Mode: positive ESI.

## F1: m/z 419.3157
71.0862   100.0 = C5H11+
149.0235   82.7 = C8H5O3+
85.1018   52.5 = C6H13+
57.0707   44.4 = C4H9+
223.2431   8.6 = C16H31+ (loss of C10H12O4)
223.2200   7.6
257.0319   4.5
208.0935   3.9
380.7439   3.9
C26H43O4+; most likely C26H42O4 as [M+H]+. No structure assigned. Confidence 0.97. It comes off at 19 s.
Structure candidates for C26H42O4 [M+H]+, most likely first: Diisononyl phthalate, CC(C)CCCCCCOC(=O)c1ccccc1C(=O)OCCCCCCC(C)C (0.30); Bis(3,5,5-trimethylhexyl) phthalate, CC(CCOC(=O)c1ccccc1C(=O)OCCC(C)CC(C)(C)C)CC(C)(C)C (0.05); bis(2,4-dimethylheptyl) benzene-1,2-dicarboxylate, CCCC(C)CC(C)COC(=O)c1ccccc1C(=O)OCC(C)CC(C)CCC (0.03); not listed (0.62)

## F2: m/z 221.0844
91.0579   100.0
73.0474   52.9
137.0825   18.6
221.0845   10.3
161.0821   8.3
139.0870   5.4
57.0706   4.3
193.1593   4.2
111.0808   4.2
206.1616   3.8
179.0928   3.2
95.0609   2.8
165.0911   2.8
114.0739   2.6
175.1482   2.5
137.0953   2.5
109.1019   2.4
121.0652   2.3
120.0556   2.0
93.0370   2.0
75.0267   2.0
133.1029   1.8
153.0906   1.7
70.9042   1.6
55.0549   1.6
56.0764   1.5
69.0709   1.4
Reads as metal adduct ion. Confidence 0.97. It comes off at 22 s.

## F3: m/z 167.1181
125.0821   100.0
167.1182   72.0 = C9H15N2O+ precursor
139.1230   39.2 = C8H15N2+ (loss of CO)
84.0814   30.2 = C5H10N+ (loss of C4H5NO)
139.0862   17.1 = C7H11N2O+ (loss of C2H4)
125.0709   17.0 = C6H9N2O+ (loss of C3H6)
70.0657   16.7 = C4H8N+ (loss of C5H7NO)
82.0654   12.0 = C5H8N+ (loss of C4H7NO)
68.0500   10.1 = C4H6N+ (loss of C5H9NO)
111.0663   8.9
79.0546   5.8 = C6H7+ (loss of C3H8N2O)
72.0813   5.3 = C4H10N+ (loss of C5H5NO)
95.0857   4.2 = C7H11+ (loss of C2H4N2O)
111.0795   4.1
125.1070   4.0 = C7H13N2+ (loss of C2H2O)
107.0856   3.8
97.0650   3.7
97.0761   3.6
150.0907   3.6
116.9067   3.2
84.0448   3.0
111.0919   3.0
143.0107   3.0
81.0710   2.9
140.8555   2.9
115.0096   2.7
Composition C9H15N2O+; not identified further. Confidence 0.99. It comes off at 26 s.

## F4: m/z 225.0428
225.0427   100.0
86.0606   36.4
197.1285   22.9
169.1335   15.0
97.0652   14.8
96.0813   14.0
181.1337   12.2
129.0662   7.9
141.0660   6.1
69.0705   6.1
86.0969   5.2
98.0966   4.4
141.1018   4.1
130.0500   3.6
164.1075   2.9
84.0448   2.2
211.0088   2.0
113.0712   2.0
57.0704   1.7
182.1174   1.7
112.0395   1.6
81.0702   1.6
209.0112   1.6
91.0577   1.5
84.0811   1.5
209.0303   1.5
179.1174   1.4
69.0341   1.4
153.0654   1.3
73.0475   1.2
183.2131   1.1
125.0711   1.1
Low-mass fragments fit 113.0712 C5H9N2O+, 97.0652 C6H9O+, 86.0606 C4H8NO+, 84.0448 C4H6NO+. It comes off at 30 s.

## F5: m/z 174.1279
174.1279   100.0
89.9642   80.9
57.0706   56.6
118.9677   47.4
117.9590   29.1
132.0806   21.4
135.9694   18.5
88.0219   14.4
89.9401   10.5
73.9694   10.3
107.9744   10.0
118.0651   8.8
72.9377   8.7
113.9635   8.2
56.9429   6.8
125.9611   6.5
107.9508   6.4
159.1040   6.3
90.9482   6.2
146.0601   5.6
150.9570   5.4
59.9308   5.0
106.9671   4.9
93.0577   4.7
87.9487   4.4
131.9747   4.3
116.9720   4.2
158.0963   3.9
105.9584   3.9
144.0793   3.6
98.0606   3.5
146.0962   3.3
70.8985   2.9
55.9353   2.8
Composition C12H16N+; not identified further. A better scan would help confirm this. It comes off at 31 s.

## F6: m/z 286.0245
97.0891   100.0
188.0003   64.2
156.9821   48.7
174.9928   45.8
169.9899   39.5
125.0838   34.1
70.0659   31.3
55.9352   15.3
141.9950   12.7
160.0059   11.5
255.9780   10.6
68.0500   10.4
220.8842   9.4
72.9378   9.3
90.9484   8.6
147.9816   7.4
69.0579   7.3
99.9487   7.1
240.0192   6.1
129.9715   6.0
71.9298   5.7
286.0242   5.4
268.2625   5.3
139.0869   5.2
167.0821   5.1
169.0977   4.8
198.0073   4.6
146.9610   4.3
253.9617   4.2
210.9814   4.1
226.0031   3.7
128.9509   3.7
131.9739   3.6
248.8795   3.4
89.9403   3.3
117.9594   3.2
Likely iron adduct ion: FeC9H14N2O5+. Confidence 0.77. It comes off at 32 s.

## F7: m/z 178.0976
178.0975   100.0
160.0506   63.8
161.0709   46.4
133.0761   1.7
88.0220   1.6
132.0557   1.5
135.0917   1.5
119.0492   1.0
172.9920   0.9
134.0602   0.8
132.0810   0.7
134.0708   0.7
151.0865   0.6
Ion formula probably C9H12N3O+. It comes off at 32 s.

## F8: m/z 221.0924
107.0495   100.0 = C7H7O+ (loss of C4H6N2O2)
136.0758   24.5 = C8H10NO+ (loss of C3H3NO2)
175.0867   15.9 = C10H11N2O+ (loss of CH2O2)
115.0505   15.7 = C4H7N2O2+ (loss of C7H6O)
221.0907   8.7 = C11H13N2O3+ precursor
158.0602   8.4 = C10H8NO+ (loss of CH5NO2)
193.0971   7.7 = C10H13N2O2+ (loss of CO)
91.0581   6.9
73.0473   4.8
147.0443   3.9
130.0655   3.1
148.0758   2.6
132.0447   2.3
176.0706   2.0
157.0763   1.8
119.0493   1.6
164.0705   1.5
198.0245   1.1
73.0404   1.0
[M+H]+ of C11H12N2O3; probably O=C1CNC(=O)C(Cc2ccc(O)cc2)N1 or a near isomer. Confidence 0.71. It comes off at 34 s.
Structure candidates for C11H12N2O3 [M+H]+, most likely first: O=C1CNC(=O)C(Cc2ccc(O)cc2)N1 (0.71); 5-[(4-hydroxyphenyl)methyl]-1,3-diazinane-2,4-dione, O=C1NCC(Cc2ccc(O)cc2)C(=O)N1 (0.03); not listed (0.26)

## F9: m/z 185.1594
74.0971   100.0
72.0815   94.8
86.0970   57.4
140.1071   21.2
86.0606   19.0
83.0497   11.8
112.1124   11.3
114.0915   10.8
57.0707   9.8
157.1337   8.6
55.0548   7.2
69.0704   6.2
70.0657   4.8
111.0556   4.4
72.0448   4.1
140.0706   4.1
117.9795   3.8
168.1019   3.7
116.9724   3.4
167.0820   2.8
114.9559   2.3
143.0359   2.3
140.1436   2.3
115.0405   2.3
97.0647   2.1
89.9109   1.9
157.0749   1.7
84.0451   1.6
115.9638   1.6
Unknown. It comes off at 36 s.

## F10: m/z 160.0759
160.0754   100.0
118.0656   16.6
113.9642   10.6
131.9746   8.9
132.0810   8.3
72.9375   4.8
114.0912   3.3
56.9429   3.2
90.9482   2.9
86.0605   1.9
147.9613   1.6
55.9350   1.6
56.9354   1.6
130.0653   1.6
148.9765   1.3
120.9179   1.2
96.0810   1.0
[M+H]+ of C10H9NO; probably Indole-3-acetaldehyde, O=CCc1c[nH]c2ccccc12 or a near isomer. It comes off at 37 s.

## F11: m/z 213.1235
72.0814   100.0 = C4H10N+ (loss of C6H7NO3)
213.1235   39.6 = C10H17N2O3+ precursor
114.0553   15.2 = C5H8NO2+ (loss of C5H9NO)
140.1071   11.7 = C8H14NO+ (loss of C2H3NO2)
86.0606   9.8 = C4H8NO+ (loss of C6H9NO2)
100.0762   8.6 = C5H10NO+ (loss of C5H7NO2)
167.1181   5.8 = C9H15N2O+ (loss of CH2O2)
55.0550   5.4 = C4H7+ (loss of C6H10N2O3)
84.0813   2.4
195.1132   2.0
83.0498   1.7
125.0711   1.7
98.0605   1.4
C10H17N2O3+; most likely C10H16N2O3 as [M+H]+. No structure assigned. Confidence 0.76. It comes off at 37 s.
Structure candidates for C10H16N2O3 [M+H]+, most likely first: CC(C)C1NC(=O)C2C(O)CCN2C1=O (0.18); staphyloamide B, CC(C)C1NC(=O)C2(O)CCCN2C1=O (0.11); CC(C)C1NC(=O)C2CC(O)CN2C1=O (0.10); not listed (0.61)

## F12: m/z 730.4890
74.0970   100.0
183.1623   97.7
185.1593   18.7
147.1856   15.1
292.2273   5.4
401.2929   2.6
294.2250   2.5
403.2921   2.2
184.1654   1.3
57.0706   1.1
Candidate ion formulas, none certain: C42H68NO9+ 0.50. The first would be C42H67NO9 as [M+H]+. Assuming C42H68NO9+: peaks explained: 292.2273 C18H30NO2+, 74.0970 C4H12N+. It comes off at 39 s.

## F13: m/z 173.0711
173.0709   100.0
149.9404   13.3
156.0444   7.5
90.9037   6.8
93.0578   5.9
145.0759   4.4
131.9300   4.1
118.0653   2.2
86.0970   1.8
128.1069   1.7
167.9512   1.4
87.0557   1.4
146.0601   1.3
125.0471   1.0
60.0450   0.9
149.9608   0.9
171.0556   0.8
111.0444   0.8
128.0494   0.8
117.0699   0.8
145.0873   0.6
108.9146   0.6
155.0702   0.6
Ion formula probably C10H9N2O+. Another ion of the same compound would help confirm this. It comes off at 40 s.

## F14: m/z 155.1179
138.0186   100.0
99.0557   47.1 = C4H7N2O+ (loss of C4H8)
69.0705   44.2 = C5H9+ (loss of C3H6N2O)
155.1179   36.4 = C8H15N2O+ precursor
87.0558   30.7 = C3H7N2O+ (loss of C5H8)
127.1231   19.6 = C7H15N2+ (loss of CO)
86.0970   18.0 = C5H12N+ (loss of C3H3NO)
113.9641   11.1
131.9744   10.8
72.9378   10.6
96.0812   4.9 = C6H10N+ (loss of C2H5NO)
90.9483   4.3
51.9407   4.1
108.0450   4.0
84.0813   4.0
98.0970   3.6
113.0715   3.3
74.0971   3.2
110.0968   3.1
70.0658   3.1
149.9614   3.0
92.0498   3.0
137.0712   2.7
57.0706   2.7
127.0870   2.4
126.0788   2.1
110.0603   2.0
72.0451   2.0
109.0649   1.9
83.9302   1.9
67.9355   1.9
119.9512   1.8
138.0914   1.8
81.0705   1.8
131.9515   1.7
140.9512   1.7
Composition C8H15N2O+; not identified further. A better scan would help confirm this. Confidence 0.95. It comes off at 42 s.

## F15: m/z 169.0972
169.0973   100.0 = C8H13N2O2+ precursor
70.0658   76.5 = C4H8N+ (loss of C4H5NO2)
98.0605   23.5 = C5H8NO+ (loss of C3H5NO)
85.0402   21.8 = C3H5N2O+ (loss of C5H8O)
141.1024   13.9 = C7H13N2O+ (loss of CO)
113.1077   13.0 = C6H13N2+ (loss of C2O2)
113.0349   11.4 = C4H5N2O2+ (loss of C4H8)
72.0450   7.6 = C3H6NO+ (loss of C5H7NO)
96.0813   7.4 = C6H10N+ (loss of C2H3NO2)
141.0660   5.6 = C6H9N2O2+ (loss of C2H4)
69.0706   5.5 = C5H9+ (loss of C3H4N2O2)
86.0969   5.0 = C5H12N+ (loss of C3HNO2)
124.1123   4.0
85.0766   3.7 = C4H9N2+ (loss of C4H4O2)
72.0815   2.9
73.0403   2.2
56.0502   2.2
84.0814   2.0
57.0706   2.0
99.0554   1.9
152.0539   1.9
124.0760   1.8
57.0454   1.8
141.1388   1.5
152.0711   1.4
151.0867   1.3
125.1077   1.3
58.0659   1.2
101.0350   0.9
86.0603   0.9
68.0502   0.8
82.0657   0.8
C8H13N2O2+; most likely C8H12N2O2 as [M+H]+. No structure assigned. Confidence 0.86. It comes off at 42 s.
Structure candidates for C8H12N2O2 [M+H]+, most likely first: Cyclo(-Ala-Pro), CC1N=C(O)C2CCCN2C1=O (0.19); not listed (0.81)

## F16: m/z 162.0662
162.0664   100.0 = C8H8N3O+ precursor
120.0559   29.8 = C6H6N3+ (loss of C2H2O)
95.0608   13.7 = C5H7N2+ (loss of C3HNO)
118.0654   7.1
138.9860   6.4
144.0558   3.3 = C8H6N3+ (loss of H2O)
115.9707   3.0
116.0711   2.8
134.0603   2.1
145.0648   1.9
72.0450   1.7
80.0500   1.6 = C5H6N+ (loss of C3H2N2O)
144.0443   1.5
68.0499   1.4 = C4H6N+ (loss of C4H2N2O)
117.0702   1.4
113.9637   1.4
106.0653   1.4 = C7H8N+ (loss of CN2O)
79.9494   1.3
69.0704   1.3
83.0609   1.1
135.0920   1.1
73.0288   1.1
91.0548   1.0
134.0705   0.9
139.0868   0.9
131.9739   0.8
158.9857   0.7
116.0495   0.7
72.9380   0.7
145.0769   0.7
116.9724   0.7
160.0524   0.6
121.0772   0.6
59.0689   0.6
115.9784   0.6
53.0658   0.5
C8H8N3O+; most likely C8H7N3O as [M+H]+. No structure assigned. Confidence 0.71. It comes off at 42 s.

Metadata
Organism or sample type: Bacillus subtilis
Study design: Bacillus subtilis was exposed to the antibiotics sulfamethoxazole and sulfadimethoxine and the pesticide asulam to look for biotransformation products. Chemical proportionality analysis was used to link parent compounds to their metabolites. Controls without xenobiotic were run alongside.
Treatment: untreated control
Dataset: ChemProp2-Xenobiotic Metabolism
